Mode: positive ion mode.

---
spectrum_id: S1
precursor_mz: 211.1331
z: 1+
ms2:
  211.1323: 7  # C12H19O3+ precursor
  193.1226: 20  # C12H17O2+ (loss of H2O)
  175.1115: 7  # C12H15O+ (loss of 2 H2O)
  151.1120: 100  # C10H15O+ (loss of C2H4O2)
  147.1170: 21  # C11H15+ (loss of CH2O2 + H2O)
  119.0854: 7  # C9H11+ (loss of C3H8O3)
  107.0860: 9  # C8H11+
  91.9260: 7
  88.9527: 11
  80.9482: 49
-> Ion C12H19O3+, likely [M+H]+ of C12H18O3; structure open. Confidence 0.78. Retention 2.1 min.
Structure candidates for C12H18O3 [M+H]+, most likely first: Jasmonic acid, CCC=CCC1C(=O)CCC1CC(=O)O: 0.22; CC1(C)C2CC=C(C(O)CC(=O)O)C1C2: 0.04; none of these: 0.74

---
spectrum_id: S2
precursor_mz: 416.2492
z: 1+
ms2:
  399.2235: 7  # C17H35O10+ (loss of NH3)
  371.2281: 16  # C16H35O9+ (loss of CH3NO)
  216.1237: 6  # C10H18NO4+
  202.1078: 5  # C9H16NO4+
  177.1121: 19  # C8H17O4+
  133.0860: 64  # C6H13O3+
  117.0546: 9  # C5H9O3+
  89.0598: 100  # C4H9O2+
  87.0442: 8  # C4H7O2+
  73.0287: 92  # C3H5O2+
-> Ion C17H38NO10+, likely [M+NH4]+ of C17H34O10; structure open. Class: Carboxylic acids and derivatives. Confidence 0.89. Retention 2.0 min.
Structure candidates for C17H34O10 [M+NH4]+, most likely first: O=COCCOCCOCCOCCOCCOCCOCCOCCO (in silico): 0.21; none of these: 0.79

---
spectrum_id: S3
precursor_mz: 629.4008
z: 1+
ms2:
  629.4037: 27  # C32H57N2O10+ precursor
  328.2122: 7  # C17H30NO5+
  246.1341: 11  # C11H20NO5+
  202.1075: 18  # C9H16NO4+
  184.1705: 9  # C11H22NO+
  168.1389: 8  # C10H18NO+
  123.1170: 19  # C9H15+
  102.0915: 100  # C5H12NO+
  91.9269: 8
  84.0810: 12  # C5H10N+
-> Ion formula probably C32H57N2O10+. Confidence 0.60. Retention 2.1 min.
Structure candidates for C32H56N2O10 [M+H]+, most likely first: CC1(C)CC(OC(=O)CCC(=O)OCCOC(=O)CCC(=O)OC2CC(C)(C)N(CCO)C(C)(C)C2)CC(C)(C)N1CCO (in silico): 0.14; none of these: 0.86

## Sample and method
Source given for the study: environmental samples
Mass spectrometer: Q Exactive
Preparation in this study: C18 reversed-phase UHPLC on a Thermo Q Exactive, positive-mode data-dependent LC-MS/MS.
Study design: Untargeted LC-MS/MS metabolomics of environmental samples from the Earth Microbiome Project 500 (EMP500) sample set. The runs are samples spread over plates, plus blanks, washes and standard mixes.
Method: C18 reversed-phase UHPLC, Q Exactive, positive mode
Study: EMP 500 Metabolomics
Keywords: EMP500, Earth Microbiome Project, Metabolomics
